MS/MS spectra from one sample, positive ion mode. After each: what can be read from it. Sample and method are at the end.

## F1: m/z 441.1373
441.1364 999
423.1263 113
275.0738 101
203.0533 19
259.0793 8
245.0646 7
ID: The ion is C18H26NaO11+. A better scan would help confirm this. Estimated probability 0.98. It comes off at 2.4 min.
Annotated peaks: m/z 441.1364 C18H26NaO11+ (precursor) | m/z 423.1263 C18H24NaO10+ (loss of H2O) | m/z 275.0738 C9H16NaO8+ | m/z 259.0793 C9H16NaO7+ | m/z 203.0533 C6H12NaO6+

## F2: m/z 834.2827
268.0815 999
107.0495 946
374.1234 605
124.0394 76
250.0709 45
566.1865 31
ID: Best ion formula, uncertain: C37H49NNaO19+. This ion alone may not settle the call. Estimated probability 0.55. It comes off at 4.6 min.
Annotated peaks: m/z 268.0815 C12H14NO6+ | m/z 250.0709 C12H12NO5+ | m/z 124.0394 C6H6NO2+ | m/z 107.0495 C7H7O+

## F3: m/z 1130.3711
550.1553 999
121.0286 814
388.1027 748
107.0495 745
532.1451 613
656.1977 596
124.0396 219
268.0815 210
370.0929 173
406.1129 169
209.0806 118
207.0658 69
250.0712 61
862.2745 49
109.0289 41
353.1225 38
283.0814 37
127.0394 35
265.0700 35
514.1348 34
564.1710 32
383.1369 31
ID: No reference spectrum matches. Formula: undetermined. Low-mass fragments fit 124.0396 C6H6NO2+, 107.0495 C7H7O+. It comes off at 4.7 min.

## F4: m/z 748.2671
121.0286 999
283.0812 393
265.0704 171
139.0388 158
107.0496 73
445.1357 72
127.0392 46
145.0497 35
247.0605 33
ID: Likely formula C32H42O19 ([M+NH4]+, ion C32H46NO19+). Class: Organooxygen compounds. Estimated probability 0.90. It comes off at 3.4 min.
Annotated peaks: m/z 445.1357 C19H25O12+ | m/z 283.0812 C13H15O7+ | m/z 265.0704 C13H13O6+ | m/z 139.0388 C7H7O3+ | m/z 127.0392 C6H7O3+ | m/z 121.0286 C7H5O2+ | m/z 107.0496 C7H7O+

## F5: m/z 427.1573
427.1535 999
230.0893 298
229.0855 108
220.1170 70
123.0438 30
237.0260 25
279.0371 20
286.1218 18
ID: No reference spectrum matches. Formula: undetermined. It comes off at 2.5 min.

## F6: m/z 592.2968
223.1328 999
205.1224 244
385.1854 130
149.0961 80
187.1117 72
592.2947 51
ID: Best ion formula, uncertain: C27H46NO13+. A better scan would help confirm this. Estimated probability 0.70. It comes off at 4.0 min.
Annotated peaks: m/z 592.2947 C27H46NO13+ (precursor) | m/z 385.1854 C19H29O8+ | m/z 223.1328 C13H19O3+ | m/z 205.1224 C13H17O2+ | m/z 187.1117 C13H15O+ | m/z 149.0961 C10H13O+

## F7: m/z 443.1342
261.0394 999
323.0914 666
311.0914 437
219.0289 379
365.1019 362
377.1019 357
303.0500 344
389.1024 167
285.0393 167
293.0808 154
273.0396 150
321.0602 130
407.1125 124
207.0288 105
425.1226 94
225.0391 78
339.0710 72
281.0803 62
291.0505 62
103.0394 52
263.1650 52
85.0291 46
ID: Likely formula C23H22O9 ([M+H]+, ion C23H23O9+). Estimated probability 0.81. It comes off at 4.3 min.
Annotated peaks: m/z 425.1226 C23H21O8+ (loss of H2O) | m/z 407.1125 C23H19O7+ (loss of 2 H2O) | m/z 389.1024 C23H17O6+ (loss of 3 H2O) | m/z 377.1019 C22H17O6+ (loss of CH6O3) | m/z 365.1019 C21H17O6+ (loss of C2H6O3) | m/z 339.0710 C15H15O9+ | m/z 323.0914 C19H15O5+ | m/z 321.0602 C15H13O8+ | m/z 311.0914 C18H15O5+ | m/z 303.0500 C15H11O7+ | m/z 293.0808 C18H13O4+ | m/z 291.0505 C14H11O7+ | m/z 285.0393 C15H9O6+ | m/z 281.0803 C17H13O4+ | m/z 273.0396 C14H9O6+ | m/z 261.0394 C13H9O6+ | m/z 225.0391 C10H9O6+ | m/z 219.0289 C11H7O5+ | m/z 207.0288 C10H7O5+ | m/z 103.0394 C4H7O3+ | m/z 85.0291 C4H5O2+
Possible structures for C23H22O9 [M+H]+ (probability): O=C(c1ccc2ccccc2c1)c1c(O)cc(O)c(C2OC(CO)C(O)C(O)C2O)c1O, p=0.14 | not listed, p=0.86

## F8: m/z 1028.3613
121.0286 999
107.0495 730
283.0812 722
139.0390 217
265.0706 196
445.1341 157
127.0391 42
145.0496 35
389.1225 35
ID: Likely formula C46H58O25 ([M+NH4]+, ion C46H62NO25+). Class: Organooxygen compounds. Estimated probability 0.87. It comes off at 4.2 min.
Annotated peaks: m/z 445.1341 C19H25O12+ | m/z 283.0812 C13H15O7+ | m/z 265.0706 C13H13O6+ | m/z 139.0390 C7H7O3+ | m/z 127.0391 C6H7O3+ | m/z 121.0286 C7H5O2+ | m/z 107.0495 C7H7O+

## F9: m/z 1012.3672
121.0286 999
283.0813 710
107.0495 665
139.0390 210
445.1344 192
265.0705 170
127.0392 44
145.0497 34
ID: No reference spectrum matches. Formula: undetermined. Low-mass fragments fit 139.0390 C7H7O3+, 107.0495 C7H7O+. It comes off at 4.7 min.

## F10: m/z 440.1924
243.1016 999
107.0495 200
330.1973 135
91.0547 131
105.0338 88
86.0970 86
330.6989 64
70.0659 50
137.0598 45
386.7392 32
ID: Likely formula C21H26O9 ([M+NH4]+, ion C21H30NO9+). Estimated probability 0.86. It comes off at 4.4 min.
Annotated peaks: m/z 243.1016 C15H15O3+ | m/z 137.0598 C8H9O2+ | m/z 107.0495 C7H7O+ | m/z 105.0338 C7H5O+ | m/z 91.0547 C7H7+

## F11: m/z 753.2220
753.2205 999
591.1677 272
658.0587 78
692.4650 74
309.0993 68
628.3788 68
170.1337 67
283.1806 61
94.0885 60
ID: The ion is C32H42NaO19+. This ion alone may not settle the call. It comes off at 3.4 min.

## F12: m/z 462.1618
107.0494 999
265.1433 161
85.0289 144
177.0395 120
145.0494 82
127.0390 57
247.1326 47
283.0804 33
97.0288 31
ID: Best ion formula, uncertain: C19H28NO12+. Estimated probability 0.53. It comes off at 3.4 min.
Annotated peaks: m/z 265.1433 C15H21O4+ | m/z 247.1326 C15H19O3+ | m/z 177.0395 C6H9O6+ | m/z 145.0494 C6H9O4+ | m/z 127.0390 C6H7O3+ | m/z 107.0494 C7H7O+ | m/z 85.0289 C4H5O2+

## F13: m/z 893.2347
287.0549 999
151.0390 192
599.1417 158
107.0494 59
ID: Best ion formula, uncertain: C40H45O23+. Estimated probability 0.52. It comes off at 4.8 min.
Annotated peaks: m/z 599.1417 C29H27O14+ | m/z 287.0549 C15H11O6+ | m/z 151.0390 C8H7O3+ | m/z 107.0494 C7H7O+

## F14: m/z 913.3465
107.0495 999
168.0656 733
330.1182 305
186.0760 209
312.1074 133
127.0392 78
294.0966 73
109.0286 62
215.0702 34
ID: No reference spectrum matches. Formula: undetermined. Low-mass fragments fit 127.0392 C6H7O3+, 109.0286 C6H5O2+, 107.0495 C7H7O+. It comes off at 4.7 min.

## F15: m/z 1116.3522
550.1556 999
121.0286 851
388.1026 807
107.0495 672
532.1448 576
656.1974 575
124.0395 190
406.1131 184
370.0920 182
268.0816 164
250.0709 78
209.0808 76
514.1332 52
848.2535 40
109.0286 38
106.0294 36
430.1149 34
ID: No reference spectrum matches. Formula: undetermined. Low-mass fragments fit 124.0395 C6H6NO2+, 107.0495 C7H7O+. It comes off at 4.5 min.

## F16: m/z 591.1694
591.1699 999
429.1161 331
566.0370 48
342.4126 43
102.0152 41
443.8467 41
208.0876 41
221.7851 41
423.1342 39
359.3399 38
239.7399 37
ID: The ion is C26H32NaO14+. A better scan would help confirm this. Estimated probability 0.95. It comes off at 2.0 min.
Annotated peaks: m/z 591.1699 C26H32NaO14+ (precursor) | m/z 429.1161 C20H22NaO9+ | m/z 208.0876 C15H12O+•
Possible structures for C26H32O14 [M+Na]+ (probability): Mulberroside A, OCC1OC(Oc2cc(O)cc(C=Cc3ccc(OC4OC(CO)C(O)C(O)C4O)cc3O)c2)C(O)C(O)C1O, p=0.42 | not listed, p=0.58

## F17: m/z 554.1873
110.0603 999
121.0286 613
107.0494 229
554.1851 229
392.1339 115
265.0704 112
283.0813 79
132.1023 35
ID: Best ion formula, uncertain: C23H33NNaO13+. This ion alone may not settle the call. Estimated probability 0.56. It comes off at 2.3 min.
Annotated peaks: m/z 554.1851 C23H33NNaO13+ (precursor) | m/z 283.0813 C13H15O7+ | m/z 265.0704 C13H13O6+ | m/z 121.0286 C7H5O2+ | m/z 110.0603 C6H8NO+ | m/z 107.0494 C7H7O+

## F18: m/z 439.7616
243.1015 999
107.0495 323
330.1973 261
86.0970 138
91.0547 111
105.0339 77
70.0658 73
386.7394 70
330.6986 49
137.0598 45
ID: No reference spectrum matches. Formula: undetermined. Low-mass fragments fit 107.0495 C7H7O+, 91.0547 C7H7+, 86.0970 C5H12N+, 70.0658 C4H8N+. It comes off at 4.4 min.

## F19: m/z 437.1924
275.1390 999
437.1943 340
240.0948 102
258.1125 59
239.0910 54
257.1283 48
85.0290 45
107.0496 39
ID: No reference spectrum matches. Formula candidates: C21H29N2O8+ (90% of fragment height). Precursor loses C6H10O5 to 275.1390. It comes off at 1.9 min.

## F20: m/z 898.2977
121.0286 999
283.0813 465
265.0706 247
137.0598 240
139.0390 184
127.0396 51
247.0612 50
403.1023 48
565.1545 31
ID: Best ion formula, uncertain: C40H52NO22+. Estimated probability 0.58. It comes off at 3.9 min.
Annotated peaks: m/z 403.1023 C20H19O9+ | m/z 283.0813 C13H15O7+ | m/z 265.0706 C13H13O6+ | m/z 247.0612 C13H11O5+ | m/z 139.0390 C7H7O3+ | m/z 137.0598 C8H9O2+ | m/z 127.0396 C6H7O3+ | m/z 121.0286 C7H5O2+

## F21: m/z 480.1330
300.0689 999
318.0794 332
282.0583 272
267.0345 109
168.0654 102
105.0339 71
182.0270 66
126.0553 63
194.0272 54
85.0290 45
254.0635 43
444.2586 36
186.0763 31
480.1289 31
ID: Best ion formula, uncertain: C22H26NO9S+. Estimated probability 0.55. It comes off at 4.4 min.
Annotated peaks: m/z 480.1289 C22H26NO9S+ (precursor) | m/z 318.0794 C16H16NO4S+ | m/z 300.0689 C16H14NO3S+ | m/z 282.0583 C16H12NO2S+ | m/z 267.0345 C15H9NO2S+• | m/z 254.0635 C15H12NOS+ | m/z 194.0272 C9H8NO2S+ | m/z 182.0270 C8H8NO2S+ | m/z 168.0654 C8H10NO3+ | m/z 126.0553 C6H8NO2+ | m/z 105.0339 C7H5O+ | m/z 85.0290 C4H5O2+

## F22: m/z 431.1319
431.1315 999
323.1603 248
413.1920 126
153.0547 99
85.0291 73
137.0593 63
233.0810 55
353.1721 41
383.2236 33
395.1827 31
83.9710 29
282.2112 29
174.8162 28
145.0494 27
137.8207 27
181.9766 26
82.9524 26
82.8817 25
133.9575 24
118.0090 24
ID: The ion is C20H24NaO9+. This ion alone may not settle the call. It comes off at 2.5 min.

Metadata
Sample origin: Vanilla planifolia
Mass spectrometer: Orbitrap Fusion
Study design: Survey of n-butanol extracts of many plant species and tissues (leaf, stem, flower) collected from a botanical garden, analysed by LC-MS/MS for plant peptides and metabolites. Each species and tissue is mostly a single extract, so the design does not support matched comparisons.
Setting: botanical garden, adult live plants
Material: leaf
Study: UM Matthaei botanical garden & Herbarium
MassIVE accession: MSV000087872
